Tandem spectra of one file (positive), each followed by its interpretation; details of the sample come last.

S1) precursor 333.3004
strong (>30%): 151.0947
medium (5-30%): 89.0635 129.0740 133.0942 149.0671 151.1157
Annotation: Tentative composition C19H41O4+. Much of the strong signal is not assigned to this ion. Retention 2.3 min.

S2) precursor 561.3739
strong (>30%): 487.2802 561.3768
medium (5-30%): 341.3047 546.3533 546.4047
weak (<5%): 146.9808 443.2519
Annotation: Tentative composition C28H58KO8+. Another ion of the same compound would help confirm this. Retention 2.4 min.

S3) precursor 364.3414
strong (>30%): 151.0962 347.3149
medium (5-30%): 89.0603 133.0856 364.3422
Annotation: Precursor loses NH3 to 347.3149. Peaks explained: 347.3149 C20H43O4+, 151.0962 C6H15O4+. [M+NH4]+ of C20H42O4; probably 2-[2-(2-tetradecoxyethoxy)ethoxy]ethanol, CCCCCCCCCCCCCCOCCOCCOCCO or a near isomer. Likely class: Organooxygen compounds. Retention 2.8 min.
Candidates for C20H42O4 [M+NH4]+, with the chance of each: 2-[2-(2-tetradecoxyethoxy)ethoxy]ethanol, CCCCCCCCCCCCCCOCCOCCOCCO: 0.72 | other: 0.28

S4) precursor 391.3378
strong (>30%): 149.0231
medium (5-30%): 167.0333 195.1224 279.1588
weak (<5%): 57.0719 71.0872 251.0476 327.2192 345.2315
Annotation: Tentative composition C29H43+. The call may need more than this one scan. Much of the strong signal is not assigned to this ion. Retention 2.7 min.

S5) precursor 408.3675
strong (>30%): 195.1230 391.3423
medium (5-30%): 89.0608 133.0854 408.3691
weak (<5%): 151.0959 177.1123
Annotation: Precursor loses NH3 to 391.3423. Fragment formulas: 391.3423 C22H47O5+, 195.1230 C8H19O5+. [M+NH4]+ of C22H46O5; a weak lead is 2-[2-[2-(2-tetradecoxyethoxy)ethoxy]ethoxy]ethanol, CCCCCCCCCCCCCCOCCOCCOCCOCCO or something close to it. Likely class: Organooxygen compounds. Retention 2.6 min.
Candidates for C22H46O5 [M+NH4]+, with the chance of each: 2-[2-[2-(2-tetradecoxyethoxy)ethoxy]ethoxy]ethanol, CCCCCCCCCCCCCCOCCOCCOCCOCCO: 0.51 | other: 0.49

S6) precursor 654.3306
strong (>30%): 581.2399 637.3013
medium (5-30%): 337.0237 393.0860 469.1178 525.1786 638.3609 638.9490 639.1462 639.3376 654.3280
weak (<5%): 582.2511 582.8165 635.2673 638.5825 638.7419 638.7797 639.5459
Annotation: Tentative composition C33H54NO8P2+. The call may need more than this one scan. Retention 2.6 min.

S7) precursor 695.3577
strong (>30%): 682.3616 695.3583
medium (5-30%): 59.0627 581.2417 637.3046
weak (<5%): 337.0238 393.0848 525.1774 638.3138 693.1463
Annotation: Tentative composition C35H57N2O8P2+. Another ion of the same compound would help confirm this. Retention 2.6 min.

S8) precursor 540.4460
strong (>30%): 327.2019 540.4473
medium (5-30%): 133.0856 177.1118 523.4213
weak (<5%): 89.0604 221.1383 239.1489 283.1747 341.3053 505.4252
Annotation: Precursor loses NH3 to 523.4213. Assigned ions: 523.4213 C28H59O8+, 327.2019 C14H31O8+. Ion C28H62NO8+, likely [M+NH4]+ of C28H58O8; structure open. Retention 2.4 min.
Candidates for C28H58O8 [M+NH4]+, with the chance of each: CCCCCCCCCCCCCCOCCOCCOCCOCCOCCOCCOCCO: 0.26 | CCCCCCCCCCCCC(C)OCCOCCOCCOCCOCCOCCOCCO (in silico): 0.06 | other: 0.68

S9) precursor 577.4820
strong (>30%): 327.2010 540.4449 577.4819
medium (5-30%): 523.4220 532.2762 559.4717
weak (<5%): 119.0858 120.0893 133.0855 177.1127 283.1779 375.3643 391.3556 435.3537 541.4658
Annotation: Precursor loses H2O to 559.4717. Tentative composition C36H65O5+. The call may need more than this one scan. Much of the strong signal is not assigned to this ion. Retention 2.4 min.

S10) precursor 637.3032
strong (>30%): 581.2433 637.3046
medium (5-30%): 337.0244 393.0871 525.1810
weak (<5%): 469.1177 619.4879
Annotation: Precursor loses C4H8 to 581.2433. Tentative composition C33H51O8P2+. Another ion of the same compound would help confirm this. Retention 2.6 min.

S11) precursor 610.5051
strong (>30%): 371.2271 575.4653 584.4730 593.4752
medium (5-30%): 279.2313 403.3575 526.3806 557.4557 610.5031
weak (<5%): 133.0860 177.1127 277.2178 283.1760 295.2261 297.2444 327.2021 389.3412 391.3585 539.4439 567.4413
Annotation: Fragments: 593.4752 C36H65O6+, 575.4653 C36H63O5+, 557.4557 C36H61O4+, 279.2313 C18H31O2+. Ion C36H68NO6+, likely [M+NH4]+ of C36H64O6; structure open. Retention 2.3 min.

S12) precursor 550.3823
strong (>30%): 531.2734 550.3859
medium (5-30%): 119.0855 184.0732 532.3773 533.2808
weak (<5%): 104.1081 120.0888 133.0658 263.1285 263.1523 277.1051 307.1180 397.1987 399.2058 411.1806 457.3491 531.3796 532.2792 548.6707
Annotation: Main product ions: 532.3773 C28H55NO6P+, 263.1285 C15H19O4+, 184.0732 C5H15NO4P+, 119.0855 C9H11+. Tentative composition C28H57NO7P+. Retention 2.6 min.

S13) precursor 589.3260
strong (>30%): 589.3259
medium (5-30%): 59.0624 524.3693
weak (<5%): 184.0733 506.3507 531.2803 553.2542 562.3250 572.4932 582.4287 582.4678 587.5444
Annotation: Tentative composition C35H45N2O6+. Another ion of the same compound would help confirm this. Retention 2.3 min.

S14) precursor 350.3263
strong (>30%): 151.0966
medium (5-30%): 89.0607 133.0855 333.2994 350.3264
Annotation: Precursor loses NH3 to 333.2994. Main product ions: 333.2994 C19H41O4+, 151.0966 C6H15O4+. [M+NH4]+ of C19H40O4; a weak lead is 2-[2-(2-tridecoxyethoxy)ethoxy]ethanol, CCCCCCCCCCCCCOCCOCCOCCO or something close to it. Likely class: Organooxygen compounds. Retention 2.3 min.
Candidates for C19H40O4 [M+NH4]+, with the chance of each: 2-[2-(2-tridecoxyethoxy)ethoxy]ethanol, CCCCCCCCCCCCCOCCOCCOCCO: 0.51 | other: 0.49

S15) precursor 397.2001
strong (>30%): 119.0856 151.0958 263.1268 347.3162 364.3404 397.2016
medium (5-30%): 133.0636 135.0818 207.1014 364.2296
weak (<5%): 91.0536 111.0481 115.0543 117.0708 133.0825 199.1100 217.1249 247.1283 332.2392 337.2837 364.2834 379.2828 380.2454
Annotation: Ion formula C24H29O5+; adduct and structure open. A better scan would help confirm this. Retention 2.8 min.

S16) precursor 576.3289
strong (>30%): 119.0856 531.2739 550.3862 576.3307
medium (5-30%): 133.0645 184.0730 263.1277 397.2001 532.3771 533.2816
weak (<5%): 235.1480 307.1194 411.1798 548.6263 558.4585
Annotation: Precursor loses C2H7N to 531.2739. Fragments with one fitting formula: 119.0856 C9H11+. Retention 2.6 min.

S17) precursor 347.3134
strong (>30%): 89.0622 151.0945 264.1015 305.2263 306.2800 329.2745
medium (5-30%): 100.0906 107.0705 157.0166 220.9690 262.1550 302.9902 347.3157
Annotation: Tentative composition C20H43O4+. A better scan would help confirm this. Retention 2.8 min.

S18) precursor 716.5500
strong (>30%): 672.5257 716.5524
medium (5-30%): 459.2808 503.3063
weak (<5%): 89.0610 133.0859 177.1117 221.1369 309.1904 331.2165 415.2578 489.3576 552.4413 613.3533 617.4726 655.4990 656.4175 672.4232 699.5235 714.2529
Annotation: Fragment formulas: 503.3063 C22H47O12+, 459.2808 C20H43O11+, 133.0859 C6H13O3+. Tentative composition C36H78NO12+. Retention 2.3 min.

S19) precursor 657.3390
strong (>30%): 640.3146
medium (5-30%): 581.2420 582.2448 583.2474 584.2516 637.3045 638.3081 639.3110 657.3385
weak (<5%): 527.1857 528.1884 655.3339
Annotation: Precursor loses NH3 to 640.3146. Ranked ion formulas (unconfirmed): C39H44F3N4O2+, score 0.11; C41H45N4O4+, score 0.10. Retention 2.7 min.

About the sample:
Run type: pooled QC
Project: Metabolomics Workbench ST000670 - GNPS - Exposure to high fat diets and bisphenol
